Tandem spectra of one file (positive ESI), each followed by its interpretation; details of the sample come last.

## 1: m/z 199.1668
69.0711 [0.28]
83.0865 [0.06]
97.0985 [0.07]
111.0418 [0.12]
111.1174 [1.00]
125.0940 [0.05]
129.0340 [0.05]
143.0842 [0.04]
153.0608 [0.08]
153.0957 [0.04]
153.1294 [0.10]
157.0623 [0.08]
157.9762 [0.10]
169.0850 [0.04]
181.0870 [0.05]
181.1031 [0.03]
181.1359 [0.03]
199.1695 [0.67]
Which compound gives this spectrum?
Best ion formula, uncertain: C12H23O2+. This scan alone may not settle the call. Estimated probability 0.84. Observed at 783 s.
Peak formulas, by exact mass: m/z 69.0711 C5H9+; m/z 83.0865 C6H11+; m/z 111.1174 C8H15+ (C4H8O2 lost); m/z 153.1294 C10H17O+ (C2H6O lost); m/z 199.1695 C12H23O2+ precursor
Ranked candidates: 1-Octen-3-yl butyrate, C=CC(CCCCC)OC(=O)CCC as [M+H]+: 10%; CC(C)C(=O)OCC(C)(C)C(O)C(C)C as [M+H-H2O]+: 3%; something else: 87%

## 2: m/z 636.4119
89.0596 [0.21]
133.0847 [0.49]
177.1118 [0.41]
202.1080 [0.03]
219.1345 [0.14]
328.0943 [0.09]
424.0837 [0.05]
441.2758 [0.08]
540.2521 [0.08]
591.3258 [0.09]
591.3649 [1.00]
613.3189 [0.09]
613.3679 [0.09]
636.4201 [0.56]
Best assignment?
Best ion formula, uncertain: C28H62NO14+. This scan alone may not settle the call. Estimated probability 0.71. Observed at 795 s.
Peak formulas, by exact mass: m/z 89.0596 C4H9O2+; m/z 133.0847 C6H13O3+; m/z 177.1118 C8H17O4+; m/z 591.3649 C26H55O14+ (C2H7N lost); m/z 636.4201 C28H62NO14+ precursor

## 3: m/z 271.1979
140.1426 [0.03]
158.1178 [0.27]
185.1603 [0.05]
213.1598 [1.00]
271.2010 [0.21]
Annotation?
Ion C14H27N2O3+, likely [M+H]+ of C14H26N2O3; structure open. Estimated probability 0.84. Observed at 788 s.
Peak formulas, by exact mass: m/z 158.1178 C8H16NO2+; m/z 213.1598 C11H21N2O2+ (C3H6O lost); m/z 271.2010 C14H27N2O3+ precursor

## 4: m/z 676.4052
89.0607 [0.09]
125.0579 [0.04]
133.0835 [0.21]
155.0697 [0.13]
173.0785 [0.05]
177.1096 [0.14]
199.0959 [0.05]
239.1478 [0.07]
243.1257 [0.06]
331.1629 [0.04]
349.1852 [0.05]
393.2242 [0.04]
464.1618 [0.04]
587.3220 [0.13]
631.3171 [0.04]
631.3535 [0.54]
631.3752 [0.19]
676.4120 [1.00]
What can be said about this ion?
Mass differences fit C2H7N to 631.3535. Fragments with one fitting formula: 89.0607 C4H9O2+. Observed at 792 s.

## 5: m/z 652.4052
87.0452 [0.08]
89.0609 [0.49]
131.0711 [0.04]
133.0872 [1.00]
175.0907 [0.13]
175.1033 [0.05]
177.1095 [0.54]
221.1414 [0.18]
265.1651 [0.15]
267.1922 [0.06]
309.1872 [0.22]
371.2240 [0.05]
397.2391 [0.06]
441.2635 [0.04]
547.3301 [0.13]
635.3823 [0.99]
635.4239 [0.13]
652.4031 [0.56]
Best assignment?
Mass differences fit NH3 to 635.3823. Fragments with one fitting formula: 89.0609 C4H9O2+, 87.0452 C4H7O2+. Observed at 807 s.

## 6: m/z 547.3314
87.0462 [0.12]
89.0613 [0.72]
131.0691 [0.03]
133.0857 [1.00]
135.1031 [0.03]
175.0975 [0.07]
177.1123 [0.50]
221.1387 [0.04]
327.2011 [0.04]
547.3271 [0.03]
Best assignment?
Likely dodecaethylene glycol, OCCOCCOCCOCCOCCOCCOCCOCCOCCOCCOCCOCCO (C24H50O13, [M+H]+). Likely class: Organooxygen compounds. Estimated probability 0.82. Observed at 782 s.
Peak formulas, by exact mass: m/z 89.0613 C4H9O2+; m/z 133.0857 C6H13O3+; m/z 175.0975 C8H15O4+; m/z 177.1123 C8H17O4+; m/z 547.3271 C24H51O13+ precursor
Ranked candidates for C24H50O13 [M+H]+: dodecaethylene glycol, OCCOCCOCCOCCOCCOCCOCCOCCOCCOCCOCCOCCO: 82%; something else: 18%

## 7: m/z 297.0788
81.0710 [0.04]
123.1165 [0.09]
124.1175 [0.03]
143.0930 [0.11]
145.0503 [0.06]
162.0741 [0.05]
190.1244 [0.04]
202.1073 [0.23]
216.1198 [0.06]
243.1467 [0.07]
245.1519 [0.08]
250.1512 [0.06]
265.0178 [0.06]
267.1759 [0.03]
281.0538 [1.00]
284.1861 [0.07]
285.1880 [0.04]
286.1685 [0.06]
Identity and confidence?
Likely magnesium adduct ion: MgC12H17O7+. Estimated probability 0.52. Observed at 787 s.

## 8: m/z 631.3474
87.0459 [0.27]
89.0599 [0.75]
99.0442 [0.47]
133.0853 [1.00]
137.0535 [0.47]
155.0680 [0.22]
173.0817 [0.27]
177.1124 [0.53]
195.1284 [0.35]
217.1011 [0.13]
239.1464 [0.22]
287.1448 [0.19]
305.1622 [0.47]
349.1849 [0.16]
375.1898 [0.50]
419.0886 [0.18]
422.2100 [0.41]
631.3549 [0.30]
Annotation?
Best ion formula, uncertain: C28H55O15+. This scan alone may not settle the call. Estimated probability 0.72. Observed at 794 s.
Peak formulas, by exact mass: m/z 87.0459 C4H7O2+; m/z 89.0599 C4H9O2+; m/z 99.0442 C5H7O2+; m/z 133.0853 C6H13O3+; m/z 173.0817 C8H13O4+; m/z 177.1124 C8H17O4+; m/z 217.1011 C17H13+; m/z 239.1464 C10H23O6+; m/z 287.1448 C21H19O+; m/z 305.1622 C14H25O7+; m/z 349.1849 C16H29O8+; m/z 375.1898 C14H31O11+; m/z 631.3549 C28H55O15+ precursor

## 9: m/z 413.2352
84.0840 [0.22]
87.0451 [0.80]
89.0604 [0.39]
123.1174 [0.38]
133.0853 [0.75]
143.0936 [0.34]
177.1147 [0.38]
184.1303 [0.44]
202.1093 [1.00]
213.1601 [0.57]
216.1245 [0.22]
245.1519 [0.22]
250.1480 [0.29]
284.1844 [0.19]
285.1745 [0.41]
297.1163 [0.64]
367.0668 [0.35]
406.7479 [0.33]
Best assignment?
Fragments with one fitting formula: 89.0604 C4H9O2+, 87.0451 C4H7O2+. Observed at 795 s.

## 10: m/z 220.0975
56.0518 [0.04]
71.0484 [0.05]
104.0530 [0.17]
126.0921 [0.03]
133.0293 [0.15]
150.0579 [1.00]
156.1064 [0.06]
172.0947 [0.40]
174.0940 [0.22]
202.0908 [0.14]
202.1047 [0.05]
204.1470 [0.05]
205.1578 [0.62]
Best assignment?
Mass differences fit CH2O2 to 174.0940, CH4S to 172.0947. Observed at 776 s.

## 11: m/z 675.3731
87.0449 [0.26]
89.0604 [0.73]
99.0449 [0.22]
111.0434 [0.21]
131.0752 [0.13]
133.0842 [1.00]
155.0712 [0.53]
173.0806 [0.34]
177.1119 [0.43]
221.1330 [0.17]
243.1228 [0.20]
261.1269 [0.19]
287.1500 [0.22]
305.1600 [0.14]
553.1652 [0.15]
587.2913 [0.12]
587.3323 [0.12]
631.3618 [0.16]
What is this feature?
Fragments with one fitting formula: 89.0604 C4H9O2+, 87.0449 C4H7O2+. Candidate ion formulas, none certain: C37H55O11+, score 0.30. Observed at 806 s.

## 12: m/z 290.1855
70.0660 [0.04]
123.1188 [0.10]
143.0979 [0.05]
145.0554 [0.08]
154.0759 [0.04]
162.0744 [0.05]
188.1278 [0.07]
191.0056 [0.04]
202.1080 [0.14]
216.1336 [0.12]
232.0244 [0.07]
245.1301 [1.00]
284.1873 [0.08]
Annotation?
Mass differences fit C2H7N to 245.1301. Fragments with one fitting formula: 123.1188 C9H15+. Candidate ion formulas, none certain: C16H24N3O2+, score 0.15. Observed at 804 s.

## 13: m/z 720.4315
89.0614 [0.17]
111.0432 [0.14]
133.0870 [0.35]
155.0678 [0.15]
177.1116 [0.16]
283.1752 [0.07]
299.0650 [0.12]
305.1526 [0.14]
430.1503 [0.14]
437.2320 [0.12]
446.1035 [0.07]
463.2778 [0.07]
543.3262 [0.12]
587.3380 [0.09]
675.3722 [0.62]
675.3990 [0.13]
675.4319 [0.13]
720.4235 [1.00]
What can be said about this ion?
Mass differences fit C2H7N to 675.3722. Fragments with one fitting formula: 89.0614 C4H9O2+. Observed at 806 s.

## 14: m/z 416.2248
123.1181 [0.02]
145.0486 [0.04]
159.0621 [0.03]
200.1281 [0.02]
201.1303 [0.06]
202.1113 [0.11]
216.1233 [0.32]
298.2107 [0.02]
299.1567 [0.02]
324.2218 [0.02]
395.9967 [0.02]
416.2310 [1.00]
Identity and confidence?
Ion C20H34NO8+, likely [M+H]+ of C20H33NO8; structure open. This scan alone may not settle the call. Estimated probability 0.90. Observed at 787 s.
Peak formulas, by exact mass: m/z 123.1181 C9H15+; m/z 145.0486 C6H9O4+; m/z 200.1281 C10H18NO3+; m/z 216.1233 C10H18NO4+; m/z 416.2310 C20H34NO8+ precursor
Ranked candidates for C20H33NO8 [M+H]+: COC(=O)CCC(=O)OCCN1C(C)(C)CC(OC(=O)CCC(=O)O)CC1(C)C (in silico): 14%; something else: 86%

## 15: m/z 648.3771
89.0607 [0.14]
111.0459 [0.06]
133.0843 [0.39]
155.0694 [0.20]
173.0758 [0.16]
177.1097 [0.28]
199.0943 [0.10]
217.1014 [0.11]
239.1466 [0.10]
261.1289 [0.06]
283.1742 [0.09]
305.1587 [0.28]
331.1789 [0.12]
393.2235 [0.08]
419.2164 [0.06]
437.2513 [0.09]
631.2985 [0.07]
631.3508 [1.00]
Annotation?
Ion C28H58NO15+, likely [M+NH4]+ of C28H54O15; structure open. Estimated probability 0.89. Observed at 794 s.
Peak formulas, by exact mass: m/z 89.0607 C4H9O2+; m/z 111.0459 C6H7O2+; m/z 133.0843 C6H13O3+; m/z 155.0694 C8H11O3+; m/z 199.0943 C10H15O4+; m/z 217.1014 C17H13+; m/z 239.1466 C10H23O6+; m/z 261.1289 C19H17O+; m/z 283.1742 C12H27O7+; m/z 305.1587 C14H25O7+; m/z 419.2164 C16H35O12+; m/z 631.3508 C28H55O15+ (NH3 lost)
Ranked candidates for C28H54O15 [M+NH4]+: OCCOCCOCCOCCOCCOCCOC1COC2C(OCCOCCOCCOCCOCCO)COC12 (in silico): 8%; O=C(O)CCCCC(=O)OCCOCCOCCOCCOCCOCCOCCOCCOCCOCCOCCO: 5%; something else: 87%

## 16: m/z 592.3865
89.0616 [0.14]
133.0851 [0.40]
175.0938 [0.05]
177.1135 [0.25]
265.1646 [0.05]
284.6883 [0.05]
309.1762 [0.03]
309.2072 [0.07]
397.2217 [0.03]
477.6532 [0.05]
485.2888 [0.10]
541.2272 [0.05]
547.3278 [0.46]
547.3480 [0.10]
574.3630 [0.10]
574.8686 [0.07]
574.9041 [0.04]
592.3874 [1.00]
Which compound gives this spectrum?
Ion C26H58NO13+, likely [M+NH4]+ of C26H54O13; structure open. Likely class: Organooxygen compounds. Estimated probability 0.80. Observed at 782 s.
Peak formulas, by exact mass: m/z 89.0616 C4H9O2+; m/z 133.0851 C6H13O3+; m/z 177.1135 C8H17O4+; m/z 265.1646 C12H25O6+; m/z 309.2072 C18H29O4+; m/z 547.3278 C24H51O13+ (C2H7N lost); m/z 592.3874 C26H58NO13+ precursor
Ranked candidates for C26H54O13 [M+NH4]+: CCOCCOCCOCCOCCOCCOCCOCCOCCOCCOCCOCCOCCO: 45%; OCCOCCOCCOCCOCCOCCCCOCCOCCOCCOCCOCCOCCO: 22%; something else: 33%

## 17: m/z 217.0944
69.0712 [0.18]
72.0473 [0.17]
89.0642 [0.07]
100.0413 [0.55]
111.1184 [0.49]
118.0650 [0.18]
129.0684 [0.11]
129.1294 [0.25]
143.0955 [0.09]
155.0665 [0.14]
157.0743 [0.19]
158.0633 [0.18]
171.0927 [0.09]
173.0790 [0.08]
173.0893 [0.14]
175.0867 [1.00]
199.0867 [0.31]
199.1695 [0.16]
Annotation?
Mass differences fit C2H4O2 to 157.0743. Fragments with one fitting formula: 69.0712 C5H9+. Observed at 793 s.

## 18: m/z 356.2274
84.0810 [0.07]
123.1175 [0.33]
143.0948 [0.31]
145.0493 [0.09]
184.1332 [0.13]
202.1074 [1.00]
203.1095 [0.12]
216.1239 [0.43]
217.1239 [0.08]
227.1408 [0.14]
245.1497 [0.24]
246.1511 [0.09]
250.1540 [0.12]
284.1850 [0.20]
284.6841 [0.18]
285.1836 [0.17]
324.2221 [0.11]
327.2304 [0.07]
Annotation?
Best ion formula, uncertain: C15H34NO8+. The call may need more than this one scan. Much of the strong signal is not assigned to this ion. Observed at 776 s.

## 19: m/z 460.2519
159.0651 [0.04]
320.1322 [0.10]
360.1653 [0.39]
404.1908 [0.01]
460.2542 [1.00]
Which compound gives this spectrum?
Candidate ion formulas, none certain: C26H38NO4S+, score 0.31; C22H38NO9+, score 0.15. Observed at 781 s.

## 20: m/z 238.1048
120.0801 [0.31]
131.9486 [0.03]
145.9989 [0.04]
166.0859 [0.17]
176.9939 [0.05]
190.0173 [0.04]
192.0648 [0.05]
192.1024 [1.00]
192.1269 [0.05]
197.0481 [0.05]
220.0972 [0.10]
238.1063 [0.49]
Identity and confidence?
[M+H]+ of C12H15NO4; best candidate, uncertain: N-lactoyl-phenylalanine, CC(O)C(=O)NC(Cc1ccccc1)C(=O)O. Estimated probability 0.59. Observed at 786 s.
Peak formulas, by exact mass: m/z 120.0801 C8H10N+; m/z 166.0859 C9H12NO2+ (C3H4O2 lost); m/z 192.0648 C10H10NO3+ (C2H6O lost); m/z 192.1024 C11H14NO2+ (CH2O2 lost); m/z 220.0972 C12H14NO3+ (H2O lost); m/z 238.1063 C12H16NO4+ precursor
Ranked candidates for C12H15NO4 [M+H]+: N-lactoyl-phenylalanine, CC(O)C(=O)NC(Cc1ccccc1)C(=O)O: 59%; 3-hydroxypropionyl phenylalanine, O=C(CCO)NC(Cc1ccccc1)C(=O)O: 7%; something else: 34%

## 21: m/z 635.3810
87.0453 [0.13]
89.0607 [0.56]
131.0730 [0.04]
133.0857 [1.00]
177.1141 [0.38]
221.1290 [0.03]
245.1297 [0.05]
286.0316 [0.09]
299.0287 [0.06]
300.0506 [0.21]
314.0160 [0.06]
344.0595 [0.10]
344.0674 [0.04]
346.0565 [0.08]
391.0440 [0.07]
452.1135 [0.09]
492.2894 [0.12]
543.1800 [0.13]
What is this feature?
Likely HO-PEG14-OH, OCCOCCOCCOCCOCCOCCOCCOCCOCCOCCOCCOCCOCCOCCO (C28H58O15, [M+H]+). Likely class: Organooxygen compounds. This scan alone may not settle the call. Estimated probability 0.74. Observed at 807 s.
Peak formulas, by exact mass: m/z 87.0453 C4H7O2+; m/z 89.0607 C4H9O2+; m/z 133.0857 C6H13O3+; m/z 177.1141 C8H17O4+
Ranked candidates for C28H58O15 [M+H]+: HO-PEG14-OH, OCCOCCOCCOCCOCCOCCOCCOCCOCCOCCOCCOCCOCCOCCO: 74%; something else: 26%

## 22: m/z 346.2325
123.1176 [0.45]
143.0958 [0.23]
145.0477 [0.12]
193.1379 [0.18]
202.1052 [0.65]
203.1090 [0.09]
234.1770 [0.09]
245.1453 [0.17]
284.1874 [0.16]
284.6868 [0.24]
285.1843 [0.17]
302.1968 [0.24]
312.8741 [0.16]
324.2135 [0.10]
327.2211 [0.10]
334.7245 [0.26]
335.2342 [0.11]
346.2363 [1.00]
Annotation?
Fragments with one fitting formula: 123.1176 C9H15+. Observed at 797 s.

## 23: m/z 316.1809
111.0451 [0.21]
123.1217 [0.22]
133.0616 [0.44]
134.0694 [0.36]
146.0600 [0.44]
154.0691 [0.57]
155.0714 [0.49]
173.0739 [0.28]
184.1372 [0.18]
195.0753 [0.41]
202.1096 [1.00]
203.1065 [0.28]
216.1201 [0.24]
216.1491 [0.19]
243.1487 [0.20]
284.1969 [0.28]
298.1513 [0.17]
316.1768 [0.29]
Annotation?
Mass differences fit C5H8O4 to 184.1372. Observed at 795 s.

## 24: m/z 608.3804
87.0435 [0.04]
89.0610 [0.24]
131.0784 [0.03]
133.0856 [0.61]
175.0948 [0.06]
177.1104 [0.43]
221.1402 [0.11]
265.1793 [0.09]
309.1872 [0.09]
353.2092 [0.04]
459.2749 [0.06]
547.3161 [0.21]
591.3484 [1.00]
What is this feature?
Ion formula C26H58NO14+; adduct and structure open. This scan alone may not settle the call. Estimated probability 0.94. Observed at 795 s.
Peak formulas, by exact mass: m/z 89.0610 C4H9O2+; m/z 133.0856 C6H13O3+; m/z 175.0948 C8H15O4+; m/z 177.1104 C8H17O4+; m/z 221.1402 C10H21O5+; m/z 265.1793 C16H25O3+; m/z 309.1872 C21H25O2+; m/z 459.2749 C20H43O11+

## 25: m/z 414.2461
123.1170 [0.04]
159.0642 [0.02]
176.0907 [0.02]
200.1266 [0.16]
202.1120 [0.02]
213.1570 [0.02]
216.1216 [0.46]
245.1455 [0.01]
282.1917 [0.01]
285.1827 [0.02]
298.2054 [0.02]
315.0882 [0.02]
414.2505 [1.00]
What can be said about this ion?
Best ion formula, uncertain: C21H36NO7+. Estimated probability 0.64. Observed at 787 s.
Peak formulas, by exact mass: m/z 123.1170 C9H15+; m/z 176.0907 C7H14NO4+; m/z 200.1266 C10H18NO3+; m/z 216.1216 C10H18NO4+; m/z 414.2505 C21H36NO7+ precursor

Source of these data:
Organism or sample type: Aspergillus sydowii
MS platform: TripleTOF 5600
Preparation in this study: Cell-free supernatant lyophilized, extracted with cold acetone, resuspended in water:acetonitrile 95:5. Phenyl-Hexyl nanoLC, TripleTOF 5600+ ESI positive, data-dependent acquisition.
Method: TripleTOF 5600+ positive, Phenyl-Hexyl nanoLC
Strain: EXF-12860
Material: culture supernatant
Treatment: 1 M NaCl (optimal)
Time: 4 days
Dataset: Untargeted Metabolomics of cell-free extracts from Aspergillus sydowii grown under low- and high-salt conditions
